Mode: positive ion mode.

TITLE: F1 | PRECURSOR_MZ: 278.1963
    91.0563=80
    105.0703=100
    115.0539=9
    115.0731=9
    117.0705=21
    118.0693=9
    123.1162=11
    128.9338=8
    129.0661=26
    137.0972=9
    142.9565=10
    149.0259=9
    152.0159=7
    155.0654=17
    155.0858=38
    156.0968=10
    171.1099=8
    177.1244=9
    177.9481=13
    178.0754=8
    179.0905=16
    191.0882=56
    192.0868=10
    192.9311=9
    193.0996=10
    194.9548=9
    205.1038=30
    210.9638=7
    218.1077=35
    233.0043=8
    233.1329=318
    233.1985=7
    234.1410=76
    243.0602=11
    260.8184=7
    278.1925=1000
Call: Formula candidates: C17H28NS+ 0.32. tR 0.3 min.

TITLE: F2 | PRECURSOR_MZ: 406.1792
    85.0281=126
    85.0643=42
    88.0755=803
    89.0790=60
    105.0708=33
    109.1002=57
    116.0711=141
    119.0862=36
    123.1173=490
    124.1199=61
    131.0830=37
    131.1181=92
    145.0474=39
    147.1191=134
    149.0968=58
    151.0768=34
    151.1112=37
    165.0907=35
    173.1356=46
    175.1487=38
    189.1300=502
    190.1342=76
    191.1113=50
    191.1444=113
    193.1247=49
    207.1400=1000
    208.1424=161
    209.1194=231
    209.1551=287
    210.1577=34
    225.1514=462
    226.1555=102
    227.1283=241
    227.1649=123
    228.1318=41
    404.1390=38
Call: Fragments with one fitting formula: 123.1173 C9H15+, 116.0711 C5H10NO2+, 88.0755 C4H10NO+. Formula candidates: C20H28N3O4S+ 0.20. tR 0.4 min.

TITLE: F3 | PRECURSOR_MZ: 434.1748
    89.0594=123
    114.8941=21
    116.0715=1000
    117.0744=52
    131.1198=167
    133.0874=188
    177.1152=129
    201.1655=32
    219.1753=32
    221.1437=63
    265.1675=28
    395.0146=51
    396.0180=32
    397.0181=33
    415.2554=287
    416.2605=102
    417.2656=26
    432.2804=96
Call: Fragments with one fitting formula: 116.0715 C5H10NO2+, 89.0594 C4H9O2+. tR 0.4 min.

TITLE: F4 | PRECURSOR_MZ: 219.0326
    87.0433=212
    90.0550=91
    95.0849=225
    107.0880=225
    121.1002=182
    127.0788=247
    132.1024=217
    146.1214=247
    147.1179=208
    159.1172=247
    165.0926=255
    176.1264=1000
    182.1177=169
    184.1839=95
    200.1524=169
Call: Fragments with one fitting formula: 87.0433 C4H7O2+. tR 0.4 min.

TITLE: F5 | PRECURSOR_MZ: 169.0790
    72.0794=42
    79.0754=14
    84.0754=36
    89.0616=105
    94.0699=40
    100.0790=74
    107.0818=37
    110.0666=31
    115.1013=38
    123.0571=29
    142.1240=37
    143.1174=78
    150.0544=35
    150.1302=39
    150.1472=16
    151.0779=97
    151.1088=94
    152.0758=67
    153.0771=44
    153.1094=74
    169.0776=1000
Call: No confident match or formula. tR 0.5 min.

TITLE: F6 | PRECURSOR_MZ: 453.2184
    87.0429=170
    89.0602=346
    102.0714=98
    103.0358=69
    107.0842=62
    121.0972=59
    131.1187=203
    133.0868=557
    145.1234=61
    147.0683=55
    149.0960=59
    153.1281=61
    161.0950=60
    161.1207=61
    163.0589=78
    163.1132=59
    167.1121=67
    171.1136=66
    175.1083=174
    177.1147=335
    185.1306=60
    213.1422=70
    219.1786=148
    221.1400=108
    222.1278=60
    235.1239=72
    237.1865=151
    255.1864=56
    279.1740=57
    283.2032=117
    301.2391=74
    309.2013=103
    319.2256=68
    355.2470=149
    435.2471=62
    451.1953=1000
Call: Fragments with one fitting formula: 89.0602 C4H9O2+, 87.0429 C4H7O2+. tR 0.5 min.

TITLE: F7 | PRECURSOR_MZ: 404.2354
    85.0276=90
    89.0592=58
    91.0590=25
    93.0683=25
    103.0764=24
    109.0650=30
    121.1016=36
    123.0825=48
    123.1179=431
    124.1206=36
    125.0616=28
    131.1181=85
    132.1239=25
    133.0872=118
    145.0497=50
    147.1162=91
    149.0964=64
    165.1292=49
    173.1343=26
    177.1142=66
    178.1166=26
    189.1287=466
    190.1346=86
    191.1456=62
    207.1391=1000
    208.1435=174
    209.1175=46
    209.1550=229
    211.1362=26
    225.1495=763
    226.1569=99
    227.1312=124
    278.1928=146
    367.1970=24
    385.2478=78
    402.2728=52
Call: Fragments with one fitting formula: 123.1179 C9H15+, 89.0592 C4H9O2+. tR 0.5 min.

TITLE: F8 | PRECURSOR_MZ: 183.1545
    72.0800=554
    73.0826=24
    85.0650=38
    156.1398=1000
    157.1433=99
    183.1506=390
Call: Unknown. tR 0.5 min.

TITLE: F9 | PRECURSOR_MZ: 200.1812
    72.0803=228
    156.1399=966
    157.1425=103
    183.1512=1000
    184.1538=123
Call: Unassigned. tR 0.6 min.

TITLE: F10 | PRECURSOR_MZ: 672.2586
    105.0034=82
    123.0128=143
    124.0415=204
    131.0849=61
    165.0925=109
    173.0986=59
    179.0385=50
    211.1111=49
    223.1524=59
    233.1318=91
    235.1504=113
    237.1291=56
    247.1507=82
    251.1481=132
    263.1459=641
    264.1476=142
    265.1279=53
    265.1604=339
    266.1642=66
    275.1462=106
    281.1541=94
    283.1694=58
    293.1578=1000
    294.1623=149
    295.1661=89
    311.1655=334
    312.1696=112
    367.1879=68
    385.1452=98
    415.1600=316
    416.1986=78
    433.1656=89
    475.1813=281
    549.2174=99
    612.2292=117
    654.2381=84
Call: Unassigned. tR 1.3 min.

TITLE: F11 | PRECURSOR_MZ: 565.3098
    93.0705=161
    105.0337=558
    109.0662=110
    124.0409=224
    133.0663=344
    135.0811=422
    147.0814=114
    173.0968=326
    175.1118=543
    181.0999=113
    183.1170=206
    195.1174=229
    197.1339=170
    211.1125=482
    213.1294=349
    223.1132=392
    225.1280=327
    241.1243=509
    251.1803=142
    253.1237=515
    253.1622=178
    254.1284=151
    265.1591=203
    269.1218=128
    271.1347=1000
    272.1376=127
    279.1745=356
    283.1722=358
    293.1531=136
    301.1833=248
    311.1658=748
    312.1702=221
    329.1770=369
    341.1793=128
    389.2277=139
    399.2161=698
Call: Fragments with one fitting formula: 109.0662 C7H9O+, 93.0705 C7H9+. tR 2.0 min.

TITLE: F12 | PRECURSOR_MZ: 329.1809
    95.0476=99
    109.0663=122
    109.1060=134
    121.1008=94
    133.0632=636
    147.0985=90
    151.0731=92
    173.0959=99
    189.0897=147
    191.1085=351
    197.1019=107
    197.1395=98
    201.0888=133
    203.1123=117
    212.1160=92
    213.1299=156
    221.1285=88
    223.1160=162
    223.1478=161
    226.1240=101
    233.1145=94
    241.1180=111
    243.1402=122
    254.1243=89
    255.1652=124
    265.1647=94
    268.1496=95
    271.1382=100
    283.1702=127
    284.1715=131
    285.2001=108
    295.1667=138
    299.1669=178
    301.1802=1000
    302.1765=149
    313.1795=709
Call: Fragments with one fitting formula: 109.0663 C7H9O+. tR 2.3 min.

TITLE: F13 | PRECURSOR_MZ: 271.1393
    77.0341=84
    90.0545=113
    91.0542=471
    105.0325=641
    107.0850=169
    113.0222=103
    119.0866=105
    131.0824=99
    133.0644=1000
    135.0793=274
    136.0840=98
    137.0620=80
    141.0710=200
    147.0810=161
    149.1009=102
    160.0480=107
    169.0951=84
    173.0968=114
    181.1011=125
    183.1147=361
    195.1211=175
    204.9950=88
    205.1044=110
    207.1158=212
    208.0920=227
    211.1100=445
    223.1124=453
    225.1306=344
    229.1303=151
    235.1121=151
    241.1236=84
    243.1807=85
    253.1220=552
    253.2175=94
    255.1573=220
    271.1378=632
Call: Neutral losses: C2H2O to 229.1303. Fragments with one fitting formula: 90.0545 C3H8NO2+. tR 2.3 min.

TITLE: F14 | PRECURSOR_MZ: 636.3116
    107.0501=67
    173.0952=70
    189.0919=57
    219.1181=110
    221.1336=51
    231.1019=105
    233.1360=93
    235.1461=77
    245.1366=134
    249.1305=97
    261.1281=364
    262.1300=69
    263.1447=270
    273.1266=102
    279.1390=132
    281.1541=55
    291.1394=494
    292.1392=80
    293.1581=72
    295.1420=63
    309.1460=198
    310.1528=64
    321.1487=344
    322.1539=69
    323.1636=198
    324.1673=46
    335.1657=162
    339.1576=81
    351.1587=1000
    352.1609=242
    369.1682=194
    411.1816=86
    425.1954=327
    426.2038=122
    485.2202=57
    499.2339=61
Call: Formula candidates: C29H51NO12P+ 0.14. tR 2.4 min.

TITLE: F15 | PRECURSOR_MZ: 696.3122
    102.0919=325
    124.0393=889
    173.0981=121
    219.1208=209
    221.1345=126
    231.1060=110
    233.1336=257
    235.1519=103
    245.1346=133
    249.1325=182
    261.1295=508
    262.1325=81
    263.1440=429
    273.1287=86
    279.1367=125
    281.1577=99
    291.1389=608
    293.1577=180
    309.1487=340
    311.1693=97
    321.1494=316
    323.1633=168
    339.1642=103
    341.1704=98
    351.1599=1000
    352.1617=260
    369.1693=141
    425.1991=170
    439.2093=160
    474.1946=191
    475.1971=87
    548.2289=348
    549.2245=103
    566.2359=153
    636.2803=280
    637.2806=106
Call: Formula candidates: C30H50NO17+ 0.12. tR 3.0 min.

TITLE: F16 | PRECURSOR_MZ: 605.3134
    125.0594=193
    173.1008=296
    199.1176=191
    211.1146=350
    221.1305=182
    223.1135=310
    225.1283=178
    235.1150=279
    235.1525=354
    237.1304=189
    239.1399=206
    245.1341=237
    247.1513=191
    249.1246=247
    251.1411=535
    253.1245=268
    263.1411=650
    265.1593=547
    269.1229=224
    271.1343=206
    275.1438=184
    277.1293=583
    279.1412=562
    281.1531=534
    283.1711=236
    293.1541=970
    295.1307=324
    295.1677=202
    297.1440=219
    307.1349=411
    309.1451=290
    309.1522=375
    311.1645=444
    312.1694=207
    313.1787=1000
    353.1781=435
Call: Formula candidates: C33H49O8S+ 0.16. tR 3.0 min.

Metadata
Source: Euphorbia myrsinites
Acquired on: Maxis II q-TOF
Preparation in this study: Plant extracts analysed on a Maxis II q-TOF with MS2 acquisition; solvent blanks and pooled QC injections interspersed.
Run details: material: stem
Title: Various plant parts
Tags: Euphorbia, LC-MS
Accession: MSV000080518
